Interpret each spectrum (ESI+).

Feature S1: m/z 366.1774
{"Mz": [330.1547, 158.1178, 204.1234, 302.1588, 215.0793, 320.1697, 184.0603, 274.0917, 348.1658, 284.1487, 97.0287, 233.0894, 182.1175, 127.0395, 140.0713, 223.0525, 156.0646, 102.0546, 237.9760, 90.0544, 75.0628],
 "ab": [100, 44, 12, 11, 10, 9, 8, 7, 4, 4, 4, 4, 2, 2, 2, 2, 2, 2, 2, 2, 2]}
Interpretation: Formula candidates: C15H28NO9+, score 0.74. Top candidate: [M+H]+ of C15H27NO9. Under C15H28NO9+: main product ions: 330.1547 C15H24NO7+, 320.1697 C14H26NO7+, 302.1588 C14H24NO6+, 204.1234 C9H18NO4+, 184.0603 C8H10NO4+, 158.1178 C8H16NO2+. Mass differences fit C6H10O5 to 204.1234. Observed at 469 s.

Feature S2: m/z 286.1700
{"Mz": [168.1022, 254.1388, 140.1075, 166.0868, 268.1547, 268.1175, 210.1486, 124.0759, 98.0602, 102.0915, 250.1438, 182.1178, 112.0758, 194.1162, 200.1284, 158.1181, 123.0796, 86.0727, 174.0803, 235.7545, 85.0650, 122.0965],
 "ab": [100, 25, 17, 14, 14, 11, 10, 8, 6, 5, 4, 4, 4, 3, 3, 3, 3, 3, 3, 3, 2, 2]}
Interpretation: Low-mass fragments fit 140.1075 C8H14NO+, 124.0759 C7H10NO+, 102.0915 C5H12NO+, 98.0602 C5H8NO+. Observed at 471 s.

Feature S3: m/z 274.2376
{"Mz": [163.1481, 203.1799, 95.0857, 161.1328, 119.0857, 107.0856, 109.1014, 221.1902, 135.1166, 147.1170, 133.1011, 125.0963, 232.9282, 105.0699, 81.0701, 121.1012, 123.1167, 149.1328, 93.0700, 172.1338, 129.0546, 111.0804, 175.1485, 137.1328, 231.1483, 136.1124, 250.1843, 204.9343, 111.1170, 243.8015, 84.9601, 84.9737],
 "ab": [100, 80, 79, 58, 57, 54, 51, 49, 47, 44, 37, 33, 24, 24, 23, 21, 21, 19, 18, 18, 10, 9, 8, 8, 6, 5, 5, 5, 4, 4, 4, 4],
 "label": ["C12H19+", "C15H23+", "C7H11+", "C12H17+", "C9H11+", "C8H11+", "C8H13+", "C15H25O+", "C10H15+", "C11H15+", "C10H13+", "C8H13O+", "", "C8H9+", "C6H9+", "C9H13+", "C9H15+", "C11H17+", "C7H9+", "C9H18NO2+", "C6H9O3+", "C7H11O+", "C13H19+", "C10H17+", "", "", "", "", "C8H15+", "", "", ""]}
Interpretation: C15H32NO3+; most likely C15H28O3 as [M+NH4]+. No structure assigned. Observed at 489 s.

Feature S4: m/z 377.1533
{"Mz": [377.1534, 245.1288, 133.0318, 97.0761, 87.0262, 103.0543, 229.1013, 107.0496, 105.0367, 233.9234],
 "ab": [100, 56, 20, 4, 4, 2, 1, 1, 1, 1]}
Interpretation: Formula candidates: C19H25N2O4S+, score 0.70. Top candidate: [M+H]+ of C19H24N2O4S. Under C19H25N2O4S+: peaks explained: 245.1288 C14H17N2O2+, 133.0318 C5H9O2S+, 97.0761 C5H9N2+, 87.0262 C4H7S+. Observed at 498 s.

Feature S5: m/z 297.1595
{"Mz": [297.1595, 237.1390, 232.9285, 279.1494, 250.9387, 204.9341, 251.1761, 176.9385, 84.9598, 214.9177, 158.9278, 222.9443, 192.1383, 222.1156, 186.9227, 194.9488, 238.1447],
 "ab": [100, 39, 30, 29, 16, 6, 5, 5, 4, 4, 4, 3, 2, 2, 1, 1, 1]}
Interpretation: Tentative composition C18H21N2O2+. Observed at 509 s.

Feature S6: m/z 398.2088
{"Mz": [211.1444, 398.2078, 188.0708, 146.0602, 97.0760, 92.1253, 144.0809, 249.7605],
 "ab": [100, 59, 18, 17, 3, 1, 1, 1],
 "label": ["C11H19N2O2+", "precursor", "C11H10NO2+", "C9H8NO+", "", "", "", ""]}
Interpretation: C22H28N3O4+; most likely C22H27N3O4 as [M+H]+. No structure assigned. Observed at 547 s.

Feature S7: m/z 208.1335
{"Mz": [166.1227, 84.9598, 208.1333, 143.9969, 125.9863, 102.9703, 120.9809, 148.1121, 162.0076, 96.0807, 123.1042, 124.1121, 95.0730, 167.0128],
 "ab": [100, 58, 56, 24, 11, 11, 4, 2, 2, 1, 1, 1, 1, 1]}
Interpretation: Tentative composition C12H18NO2+. Observed at 621 s.

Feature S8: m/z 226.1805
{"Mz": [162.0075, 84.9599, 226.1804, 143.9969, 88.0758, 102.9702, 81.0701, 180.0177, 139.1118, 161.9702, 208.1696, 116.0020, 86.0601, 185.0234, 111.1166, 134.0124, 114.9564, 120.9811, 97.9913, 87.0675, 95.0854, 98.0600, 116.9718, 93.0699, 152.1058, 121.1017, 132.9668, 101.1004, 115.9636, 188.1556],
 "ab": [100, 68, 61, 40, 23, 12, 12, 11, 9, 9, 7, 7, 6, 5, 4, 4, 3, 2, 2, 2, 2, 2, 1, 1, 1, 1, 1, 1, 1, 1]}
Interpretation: Tentative composition C13H24NO2+. This spectrum alone may not be enough to confirm it. Much of the strong signal is not assigned to this ion. Observed at 625 s.

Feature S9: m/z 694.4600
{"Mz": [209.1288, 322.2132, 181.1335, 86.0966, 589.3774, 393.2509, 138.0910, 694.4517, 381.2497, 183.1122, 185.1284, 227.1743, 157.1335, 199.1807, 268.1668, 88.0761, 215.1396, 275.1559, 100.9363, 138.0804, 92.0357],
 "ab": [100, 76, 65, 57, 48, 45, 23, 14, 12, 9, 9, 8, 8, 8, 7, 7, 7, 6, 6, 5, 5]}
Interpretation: Low-mass fragments fit 88.0761 C4H10NO+, 86.0966 C5H12N+. Observed at 732 s.

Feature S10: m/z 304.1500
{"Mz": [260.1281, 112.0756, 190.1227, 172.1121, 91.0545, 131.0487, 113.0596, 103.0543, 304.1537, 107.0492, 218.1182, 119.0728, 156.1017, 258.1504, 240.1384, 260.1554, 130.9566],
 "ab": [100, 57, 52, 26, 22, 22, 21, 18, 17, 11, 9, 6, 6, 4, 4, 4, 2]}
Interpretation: Low-mass fragments fit 103.0543 C8H7+, 91.0545 C7H7+. Observed at 741 s.

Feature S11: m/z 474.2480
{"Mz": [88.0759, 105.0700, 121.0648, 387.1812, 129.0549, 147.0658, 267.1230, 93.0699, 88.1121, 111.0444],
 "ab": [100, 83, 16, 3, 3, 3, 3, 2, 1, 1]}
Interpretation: Formula candidates: C26H36NO7+, score 0.73; C19H41NO10P+, score 0.10. Under C26H36NO7+: fragment formulas: 121.0648 C8H9O+, 105.0700 C8H9+. Observed at 794 s.

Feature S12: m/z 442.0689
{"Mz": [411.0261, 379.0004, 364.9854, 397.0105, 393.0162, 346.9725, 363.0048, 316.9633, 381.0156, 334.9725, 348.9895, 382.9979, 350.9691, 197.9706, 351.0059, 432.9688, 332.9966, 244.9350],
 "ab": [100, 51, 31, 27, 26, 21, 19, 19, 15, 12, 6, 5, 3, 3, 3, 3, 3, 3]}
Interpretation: Mass differences fit CH5N to 411.0261, C2H7N to 397.0105. Observed at 871 s.

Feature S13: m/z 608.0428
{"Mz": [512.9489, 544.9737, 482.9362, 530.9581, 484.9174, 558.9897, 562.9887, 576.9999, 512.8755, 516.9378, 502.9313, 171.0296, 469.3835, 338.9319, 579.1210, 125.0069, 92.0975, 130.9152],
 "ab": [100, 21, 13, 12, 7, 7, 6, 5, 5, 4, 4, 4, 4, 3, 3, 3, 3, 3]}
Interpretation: Likely inorganic or metal-containing ion. Observed at 991 s.

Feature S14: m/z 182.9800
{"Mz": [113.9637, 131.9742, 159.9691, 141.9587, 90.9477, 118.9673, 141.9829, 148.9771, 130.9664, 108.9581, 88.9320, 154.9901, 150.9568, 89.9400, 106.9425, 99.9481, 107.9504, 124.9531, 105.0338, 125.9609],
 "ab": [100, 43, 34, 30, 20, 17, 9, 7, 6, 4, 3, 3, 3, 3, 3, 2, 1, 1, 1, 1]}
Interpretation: Likely inorganic or metal-containing ion. Observed at 992 s.

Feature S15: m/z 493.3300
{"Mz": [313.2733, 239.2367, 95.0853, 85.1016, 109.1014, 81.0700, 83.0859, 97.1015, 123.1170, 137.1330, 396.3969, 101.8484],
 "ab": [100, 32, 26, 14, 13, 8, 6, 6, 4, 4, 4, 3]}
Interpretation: Formula candidates: C25H50O7P+, score 0.49; C32H45O4+, score 0.33; C24H49N2O6S+, score 0.08. Low-mass fragments fit 109.1014 C8H13+, 97.1015 C7H13+, 95.0853 C7H11+, 85.1016 C6H13+, 83.0859 C6H11+, 81.0700 C6H9+. Observed at 1022 s.

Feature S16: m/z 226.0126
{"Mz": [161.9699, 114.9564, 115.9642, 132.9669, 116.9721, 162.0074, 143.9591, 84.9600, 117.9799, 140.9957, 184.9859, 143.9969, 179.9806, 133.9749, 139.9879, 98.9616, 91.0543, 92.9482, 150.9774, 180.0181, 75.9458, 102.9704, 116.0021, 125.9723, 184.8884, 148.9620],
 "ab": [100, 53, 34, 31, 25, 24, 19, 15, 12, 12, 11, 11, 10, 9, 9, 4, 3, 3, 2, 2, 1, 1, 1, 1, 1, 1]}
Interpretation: Likely inorganic or metal-containing ion. Observed at 1023 s.

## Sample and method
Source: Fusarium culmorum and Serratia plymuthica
Instrument: Q-Exactive
Preparation in this study: Extracts from PDA agar plates; untargeted LC-MS/MS on a Q-Exactive.
Study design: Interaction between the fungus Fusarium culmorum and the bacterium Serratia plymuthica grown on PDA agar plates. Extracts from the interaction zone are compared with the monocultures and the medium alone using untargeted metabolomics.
Sample: treatment: co-culture interaction zone; medium: PDA agar
Dataset: Fusarium - Serratia Interaction
Keywords: Fusarium, Serratia, Microbial Interaction, Non-targted Metabolomics
